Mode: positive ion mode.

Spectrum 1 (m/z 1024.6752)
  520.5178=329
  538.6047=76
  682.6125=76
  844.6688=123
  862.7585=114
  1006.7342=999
Ion formula probably C52H98NO18+. Much of the strong signal is not assigned to this ion. RT = 2100 s

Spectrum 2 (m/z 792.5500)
  184.0153=734 C7H7NO3P+
  605.5704=118
  606.6073=182 C44H78+•
  607.5818=999 C43H75O+
  651.6356=83
  774.6165=41
Ion formula probably C45H79NO8P+. (p = 0.64). RT = 2095 s

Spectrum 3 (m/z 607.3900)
  95.0855=72 C7H11+
  109.1010=48 C8H13+
  439.2029=138 C26H32O4P+
  495.2649=999 C30H40O4P+
  551.3278=307 C34H48O4P+ (loss of C4H8)
Likely formula C38H55O4P ([M+H]+, ion C38H56O4P+). (p = 0.81). RT = 2101 s.
Candidates for C38H55O4P [M+H]+, with the chance of each: CC(C)(C)c1ccc(OP(=O)(Oc2ccc(C(C)(C)C)cc2C(C)(C)C)Oc2ccc(C(C)(C)C)cc2C(C)(C)C)cc1 (in silico) (15%); (2-tert-butylphenyl) bis(2,4-ditert-butylphenyl) phosphate, CC(C)(C)c1ccc(OP(=O)(Oc2ccccc2C(C)(C)C)Oc2ccc(C(C)(C)C)cc2C(C)(C)C)c(C(C)(C)C)c1 (6%); none of these (79%)

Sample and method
Organism: Homo sapiens
MS platform: LTQ Orbitrap Velos
Preparation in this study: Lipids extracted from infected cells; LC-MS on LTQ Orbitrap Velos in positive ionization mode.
Sample: method: lipidomics, positive ionization, LTQ Orbitrap Velos; material: cells; time: 48 h post-infection; strain: 2B4; dose: MOI 5; treatment: icSARS-CoV infection
Project: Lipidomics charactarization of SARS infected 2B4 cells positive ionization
Keywords: proteomics
